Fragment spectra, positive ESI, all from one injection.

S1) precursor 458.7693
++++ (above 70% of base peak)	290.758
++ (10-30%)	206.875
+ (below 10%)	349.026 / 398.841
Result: Likely inorganic or metal-containing ion. This scan alone may not settle the call. RT = 11.1 min CE 35.

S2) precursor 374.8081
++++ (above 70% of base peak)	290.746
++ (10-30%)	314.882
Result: Likely inorganic or metal-containing ion. This scan alone may not settle the call. RT = 11.1 min CE 35.

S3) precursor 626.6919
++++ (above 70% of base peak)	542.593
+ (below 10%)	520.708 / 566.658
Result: Likely inorganic or metal-containing ion. RT = 11.1 min CE 35.

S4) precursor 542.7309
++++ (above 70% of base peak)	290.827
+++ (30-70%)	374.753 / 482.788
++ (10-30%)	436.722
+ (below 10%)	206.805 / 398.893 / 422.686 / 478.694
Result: Likely inorganic or metal-containing ion. RT = 11.1 min CE 35.

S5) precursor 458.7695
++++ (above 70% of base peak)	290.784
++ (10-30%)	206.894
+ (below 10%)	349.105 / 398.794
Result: Likely inorganic or metal-containing ion. RT = 11.1 min CE 35.

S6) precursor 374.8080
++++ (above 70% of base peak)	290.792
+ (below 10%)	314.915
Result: Likely inorganic or metal-containing ion. RT = 11.1 min CE 35.

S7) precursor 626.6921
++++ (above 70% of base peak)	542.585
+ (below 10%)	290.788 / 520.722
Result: Likely inorganic or metal-containing ion. RT = 11.1 min CE 35.

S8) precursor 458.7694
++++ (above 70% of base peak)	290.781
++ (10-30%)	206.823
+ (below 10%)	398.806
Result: Likely inorganic or metal-containing ion. This scan alone may not settle the call. RT = 11.1 min CE 35.

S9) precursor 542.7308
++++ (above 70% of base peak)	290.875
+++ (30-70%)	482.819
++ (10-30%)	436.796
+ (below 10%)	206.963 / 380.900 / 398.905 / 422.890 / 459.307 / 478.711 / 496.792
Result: Likely inorganic or metal-containing ion. RT = 11.1 min CE 35.

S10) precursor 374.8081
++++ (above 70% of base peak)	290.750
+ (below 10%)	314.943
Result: Likely inorganic or metal-containing ion. This scan alone may not settle the call. RT = 11.1 min CE 35.

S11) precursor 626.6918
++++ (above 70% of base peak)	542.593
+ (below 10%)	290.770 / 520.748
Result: Likely inorganic or metal-containing ion. RT = 11.1 min CE 35.

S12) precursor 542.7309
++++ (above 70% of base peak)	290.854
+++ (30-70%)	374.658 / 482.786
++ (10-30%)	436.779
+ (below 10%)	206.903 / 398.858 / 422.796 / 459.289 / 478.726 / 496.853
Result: Likely inorganic or metal-containing ion. RT = 11.2 min CE 35.

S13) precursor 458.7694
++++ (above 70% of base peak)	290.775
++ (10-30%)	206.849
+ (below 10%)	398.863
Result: Likely inorganic or metal-containing ion. RT = 11.2 min CE 35.

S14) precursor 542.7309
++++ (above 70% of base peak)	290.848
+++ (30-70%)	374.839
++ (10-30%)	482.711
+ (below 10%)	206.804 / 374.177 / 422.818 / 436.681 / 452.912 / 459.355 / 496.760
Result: Likely inorganic or metal-containing ion. RT = 11.2 min CE 35.

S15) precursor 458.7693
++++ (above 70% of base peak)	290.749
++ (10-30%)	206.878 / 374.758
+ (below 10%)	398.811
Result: Likely inorganic or metal-containing ion. RT = 11.2 min CE 35.

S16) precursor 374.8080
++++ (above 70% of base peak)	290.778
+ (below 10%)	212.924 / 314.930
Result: Likely inorganic or metal-containing ion. RT = 11.2 min CE 35.

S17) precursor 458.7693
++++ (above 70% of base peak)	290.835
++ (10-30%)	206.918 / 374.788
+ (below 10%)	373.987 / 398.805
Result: Likely inorganic or metal-containing ion. RT = 11.2 min CE 35.

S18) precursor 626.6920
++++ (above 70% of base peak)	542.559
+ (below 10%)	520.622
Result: Likely inorganic or metal-containing ion. RT = 11.2 min CE 35.

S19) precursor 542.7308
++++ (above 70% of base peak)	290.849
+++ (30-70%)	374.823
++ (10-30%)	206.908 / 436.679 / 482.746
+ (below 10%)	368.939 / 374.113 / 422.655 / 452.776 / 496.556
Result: Likely inorganic or metal-containing ion. RT = 11.2 min CE 35.

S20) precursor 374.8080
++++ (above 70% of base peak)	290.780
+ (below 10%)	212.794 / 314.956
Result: Likely inorganic or metal-containing ion. RT = 11.2 min CE 35.

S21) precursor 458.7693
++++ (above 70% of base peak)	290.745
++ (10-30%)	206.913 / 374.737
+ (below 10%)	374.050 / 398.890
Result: Likely inorganic or metal-containing ion. RT = 11.2 min CE 35.

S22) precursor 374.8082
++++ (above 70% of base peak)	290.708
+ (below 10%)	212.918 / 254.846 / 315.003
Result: Likely inorganic or metal-containing ion. RT = 11.2 min CE 35.

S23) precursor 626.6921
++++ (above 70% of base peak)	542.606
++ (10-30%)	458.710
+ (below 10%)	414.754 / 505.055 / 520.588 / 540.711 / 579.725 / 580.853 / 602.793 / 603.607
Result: Likely inorganic or metal-containing ion. RT = 11.2 min CE 35.

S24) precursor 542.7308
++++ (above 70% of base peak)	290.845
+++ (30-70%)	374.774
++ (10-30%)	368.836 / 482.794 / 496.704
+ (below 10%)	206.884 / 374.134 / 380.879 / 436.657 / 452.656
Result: Likely inorganic or metal-containing ion. RT = 11.2 min CE 35.

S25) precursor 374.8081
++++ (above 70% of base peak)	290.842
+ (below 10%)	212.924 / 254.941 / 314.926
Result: Likely inorganic or metal-containing ion. This scan alone may not settle the call. RT = 11.3 min CE 35.

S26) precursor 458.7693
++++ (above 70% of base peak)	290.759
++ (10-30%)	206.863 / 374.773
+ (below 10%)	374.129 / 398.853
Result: Likely inorganic or metal-containing ion. RT = 11.3 min CE 35.

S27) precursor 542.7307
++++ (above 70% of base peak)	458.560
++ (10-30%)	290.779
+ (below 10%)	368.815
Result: Likely inorganic or metal-containing ion. This scan alone may not settle the call. RT = 11.3 min CE 35.

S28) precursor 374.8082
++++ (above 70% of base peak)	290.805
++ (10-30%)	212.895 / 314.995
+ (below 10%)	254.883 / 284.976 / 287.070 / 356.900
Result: Likely inorganic or metal-containing ion. RT = 11.3 min CE 35.

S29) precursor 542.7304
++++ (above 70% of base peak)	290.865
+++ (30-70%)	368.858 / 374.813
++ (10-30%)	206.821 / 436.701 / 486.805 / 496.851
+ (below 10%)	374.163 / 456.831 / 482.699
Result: Likely inorganic or metal-containing ion. RT = 11.3 min CE 35.

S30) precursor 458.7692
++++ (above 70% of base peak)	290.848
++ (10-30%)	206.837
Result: Likely inorganic or metal-containing ion. This scan alone may not settle the call. RT = 11.3 min CE 35.

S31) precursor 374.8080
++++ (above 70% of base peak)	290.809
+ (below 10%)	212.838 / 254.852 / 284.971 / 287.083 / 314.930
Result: Likely inorganic or metal-containing ion. RT = 11.3 min CE 35.

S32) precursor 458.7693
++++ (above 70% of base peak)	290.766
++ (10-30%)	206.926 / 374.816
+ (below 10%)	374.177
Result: Likely inorganic or metal-containing ion. RT = 11.3 min CE 35.

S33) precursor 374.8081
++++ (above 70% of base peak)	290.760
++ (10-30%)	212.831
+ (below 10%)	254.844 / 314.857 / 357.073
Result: Likely inorganic or metal-containing ion. RT = 11.3 min CE 35.

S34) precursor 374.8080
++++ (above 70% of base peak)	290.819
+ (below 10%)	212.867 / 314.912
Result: Likely inorganic or metal-containing ion. RT = 11.3 min CE 35.

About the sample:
Listed for the study as a whole: Petroselinum crispum, blank sample
Instrument: LTQ-FT (Thermo Fisher Scientific)
Run details: tissue: shoot; organism: Petroselinum crispum; treatment: cultivation shelf grown, 15N labeled; cultivar: Paramount
Project: LC-MS analysis of parsley
